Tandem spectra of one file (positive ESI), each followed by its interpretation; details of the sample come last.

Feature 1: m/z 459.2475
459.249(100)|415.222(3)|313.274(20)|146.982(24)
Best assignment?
[M+Na]+ of C21H41O7P; a weak lead is C=COP(=O)(O)OCC(O)COC(=O)CCCCCCCCCCCCCCC or something close to it. Likely class: Glycerophospholipids. Estimated probability 0.51. tR 7.7 min.
Structure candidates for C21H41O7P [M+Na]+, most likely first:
- C=COP(=O)(O)OCC(O)COC(=O)CCCCCCCCCCCCCCC 0.25
- CCCCCCCCCCCCCCCC(=O)OCC(O)COP1(=O)OCCO1 (in silico) 0.10
- not listed 0.65
Annotated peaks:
- m/z 146.982 C2H5NaO4P+
- m/z 313.274 C19H37O3+
- m/z 415.222 C19H37NaO6P+ loss of C2H4O
- m/z 459.249 precursor

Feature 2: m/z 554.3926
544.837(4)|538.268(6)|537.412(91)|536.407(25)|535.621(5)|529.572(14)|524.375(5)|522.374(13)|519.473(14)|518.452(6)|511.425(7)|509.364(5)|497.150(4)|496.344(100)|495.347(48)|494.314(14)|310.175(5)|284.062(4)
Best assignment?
Tentative composition C26H57N3O7P+. A better scan would help confirm this. tR 7.7 min.

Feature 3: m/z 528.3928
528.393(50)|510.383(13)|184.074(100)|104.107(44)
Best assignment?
Mass differences fit H2O to 510.383. Low-mass fragments fit 104.107 C5H14NO+. Tentative formulas, best first: C28H55N3O4P+, score 0.13. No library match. tR 7.8 min.

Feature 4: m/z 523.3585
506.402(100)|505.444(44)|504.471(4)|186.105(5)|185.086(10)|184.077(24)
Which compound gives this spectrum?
Composition C26H53NO7P+; not identified further. What was isolated is the M+1 isotope of that ion. tR 7.8 min.

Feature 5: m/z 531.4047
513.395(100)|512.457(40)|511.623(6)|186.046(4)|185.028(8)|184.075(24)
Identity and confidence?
Tentative composition C33H55O5+. Estimated probability 0.82. tR 7.8 min.
Annotated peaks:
- m/z 513.395 C33H53O4+ loss of H2O

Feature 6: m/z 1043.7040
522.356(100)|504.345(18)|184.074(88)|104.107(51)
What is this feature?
Composition C52H105N2O14P2+; not identified further. Likely class: Glycerophospholipids. Estimated probability 0.99. tR 7.8 min.
Annotated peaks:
- m/z 104.107 C5H14NO+
- m/z 184.074 C5H15NO4P+

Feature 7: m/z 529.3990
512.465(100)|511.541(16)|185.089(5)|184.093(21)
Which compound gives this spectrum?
Tentative composition C32H53N2O4+. A better scan would help confirm this. Some main peaks are unassigned, so the spectrum may be mixed. tR 7.9 min.

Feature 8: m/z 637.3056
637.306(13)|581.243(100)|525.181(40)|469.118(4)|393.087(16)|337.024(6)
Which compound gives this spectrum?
Tentative composition C33H51O8P2+. Another ion of the same compound would help confirm this. Estimated probability 0.74. tR 7.9 min.
Annotated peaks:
- m/z 337.024 C11H15O8P2+
- m/z 393.087 C15H23O8P2+
- m/z 469.118 C21H27O8P2+
- m/z 525.181 C25H35O8P2+
- m/z 581.243 C29H43O8P2+ loss of C4H8
- m/z 637.306 precursor

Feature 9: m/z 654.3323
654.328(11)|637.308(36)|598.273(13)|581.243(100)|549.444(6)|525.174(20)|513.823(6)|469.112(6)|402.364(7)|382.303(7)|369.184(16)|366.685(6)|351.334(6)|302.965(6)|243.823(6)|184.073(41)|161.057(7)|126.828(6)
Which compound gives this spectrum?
Tentative composition C33H54NO8P2+. Estimated probability 0.62. tR 8.0 min.
Annotated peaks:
- m/z 184.073 C5H15NO4P+
- m/z 369.184 C19H30O5P+
- m/z 581.243 C29H43O8P2+ loss of C4H11N
- m/z 598.273 C29H46NO8P2+ loss of C4H8
- m/z 637.308 C33H51O8P2+ loss of NH3
- m/z 654.328 precursor

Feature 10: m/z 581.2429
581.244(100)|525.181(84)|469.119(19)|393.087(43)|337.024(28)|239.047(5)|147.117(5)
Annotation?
Mass differences fit C4H8 to 525.181. Low-mass fragments fit 147.117 C11H15+. Formula: undetermined. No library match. tR 8.0 min.

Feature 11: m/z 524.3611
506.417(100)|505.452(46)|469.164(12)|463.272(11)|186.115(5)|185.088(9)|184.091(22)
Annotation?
Tentative composition C26H53NO7P+. What was isolated is the M+2 isotope of that ion. tR 8.1 min.

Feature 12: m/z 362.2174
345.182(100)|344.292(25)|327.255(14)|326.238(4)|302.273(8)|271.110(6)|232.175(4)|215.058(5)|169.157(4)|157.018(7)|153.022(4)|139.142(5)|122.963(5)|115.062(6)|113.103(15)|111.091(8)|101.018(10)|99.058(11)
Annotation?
Composition C17H32NO7+; not identified further. A better scan would help confirm this. tR 8.1 min.

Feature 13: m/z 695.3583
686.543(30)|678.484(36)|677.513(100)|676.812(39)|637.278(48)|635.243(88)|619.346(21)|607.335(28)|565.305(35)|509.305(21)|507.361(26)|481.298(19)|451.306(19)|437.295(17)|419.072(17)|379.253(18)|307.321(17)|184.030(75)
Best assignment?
Formula: undetermined. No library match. tR 8.2 min.

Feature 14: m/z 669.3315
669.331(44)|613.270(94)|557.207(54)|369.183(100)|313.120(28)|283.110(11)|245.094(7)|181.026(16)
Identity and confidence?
Mass differences fit C4H8 to 613.270. Tentative formulas, best first: C41H46N2NaO5+, score 0.13. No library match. tR 8.3 min.

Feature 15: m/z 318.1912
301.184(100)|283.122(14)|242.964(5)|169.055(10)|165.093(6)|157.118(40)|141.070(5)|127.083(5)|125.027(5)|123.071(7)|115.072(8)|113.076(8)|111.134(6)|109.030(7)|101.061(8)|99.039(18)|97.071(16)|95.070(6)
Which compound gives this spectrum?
Composition C15H28NO6+; not identified further. A better scan would help confirm this. Some main peaks are unassigned, so the spectrum may be mixed. tR 8.3 min.

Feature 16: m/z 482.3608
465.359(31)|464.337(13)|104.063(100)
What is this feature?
Probably LPC O-16:0, C24H52NO6P, as [M+H]+. A better scan would help confirm this. Estimated probability 0.78. tR 8.4 min.

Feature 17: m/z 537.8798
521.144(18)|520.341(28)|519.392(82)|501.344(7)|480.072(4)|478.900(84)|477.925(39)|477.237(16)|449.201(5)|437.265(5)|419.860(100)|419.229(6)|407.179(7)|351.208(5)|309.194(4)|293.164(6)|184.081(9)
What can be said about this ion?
Likely inorganic or metal-containing ion. A better scan would help confirm this. Estimated probability 0.78. tR 8.4 min.

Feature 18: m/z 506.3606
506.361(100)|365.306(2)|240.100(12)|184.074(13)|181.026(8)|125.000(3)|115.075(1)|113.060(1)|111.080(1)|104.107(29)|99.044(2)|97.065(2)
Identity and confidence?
Likely formula C26H52NO6P ([M+H]+, ion C26H53NO6P+). Likely class: Glycerophospholipids. Estimated probability 0.97. tR 8.4 min.
Annotated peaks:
- m/z 97.065 C6H9O+
- m/z 99.044 C5H7O2+
- m/z 104.107 C5H14NO+
- m/z 111.080 C7H11O+
- m/z 113.060 C6H9O2+
- m/z 115.075 C6H11O2+
- m/z 125.000 C2H6O4P+
- m/z 181.026 C5H10O5P+
- m/z 184.074 C5H15NO4P+
- m/z 240.100 C8H19NO5P+
- m/z 365.306 C23H41O3+
- m/z 506.361 precursor

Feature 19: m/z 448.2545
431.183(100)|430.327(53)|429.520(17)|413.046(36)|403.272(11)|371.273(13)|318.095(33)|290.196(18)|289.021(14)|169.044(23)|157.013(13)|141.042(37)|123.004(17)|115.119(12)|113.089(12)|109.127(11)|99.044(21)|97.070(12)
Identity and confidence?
Low-mass fragments fit 99.044 C5H7O2+. Formula: undetermined. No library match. tR 8.5 min.

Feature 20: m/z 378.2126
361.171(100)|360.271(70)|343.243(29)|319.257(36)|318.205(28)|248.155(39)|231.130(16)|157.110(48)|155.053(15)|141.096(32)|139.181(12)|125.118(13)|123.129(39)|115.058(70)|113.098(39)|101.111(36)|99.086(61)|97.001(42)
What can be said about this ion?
Tentative composition C17H32NO8+. A better scan would help confirm this. tR 8.6 min.

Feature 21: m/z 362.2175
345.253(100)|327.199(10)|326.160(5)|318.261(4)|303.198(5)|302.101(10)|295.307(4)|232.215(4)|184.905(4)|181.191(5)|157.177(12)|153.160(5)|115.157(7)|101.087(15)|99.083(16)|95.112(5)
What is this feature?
Composition C17H32NO7+; not identified further. A better scan would help confirm this. tR 8.6 min.

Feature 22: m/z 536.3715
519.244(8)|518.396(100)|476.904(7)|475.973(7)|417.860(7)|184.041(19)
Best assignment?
Composition C27H55NO7P+; not identified further. A better scan would help confirm this. Some main peaks are unassigned, so the spectrum may be mixed. tR 8.6 min.

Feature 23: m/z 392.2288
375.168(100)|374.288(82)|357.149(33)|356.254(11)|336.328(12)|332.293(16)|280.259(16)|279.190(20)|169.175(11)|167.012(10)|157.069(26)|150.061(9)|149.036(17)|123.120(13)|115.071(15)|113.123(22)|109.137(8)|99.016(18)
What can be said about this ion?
Tentative composition C18H34NO8+. A better scan would help confirm this. tR 8.6 min.

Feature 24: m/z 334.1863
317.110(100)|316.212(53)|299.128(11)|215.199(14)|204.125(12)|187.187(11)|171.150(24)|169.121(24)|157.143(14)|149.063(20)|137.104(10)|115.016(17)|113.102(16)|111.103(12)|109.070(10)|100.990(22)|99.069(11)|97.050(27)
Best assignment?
Low-mass fragments fit 171.150 C9H19N2O+, 97.050 C3H5N4+. Formula: undetermined. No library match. tR 8.7 min.

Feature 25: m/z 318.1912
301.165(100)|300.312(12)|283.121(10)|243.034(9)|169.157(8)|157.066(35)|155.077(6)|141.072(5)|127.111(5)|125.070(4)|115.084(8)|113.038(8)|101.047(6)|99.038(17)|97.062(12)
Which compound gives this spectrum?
Tentative composition C15H28NO6+. A better scan would help confirm this. Estimated probability 0.79. tR 8.7 min.
Annotated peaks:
- m/z 113.038 C9H5+
- m/z 127.111 C8H15O+
- m/z 301.165 C15H25O6+ loss of NH3

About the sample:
Species: Homo sapiens
Acquired on: LTQ Velos ETD
Material: blood plasma
Method: LC-MS/MS lipidomics positive mode
Clinical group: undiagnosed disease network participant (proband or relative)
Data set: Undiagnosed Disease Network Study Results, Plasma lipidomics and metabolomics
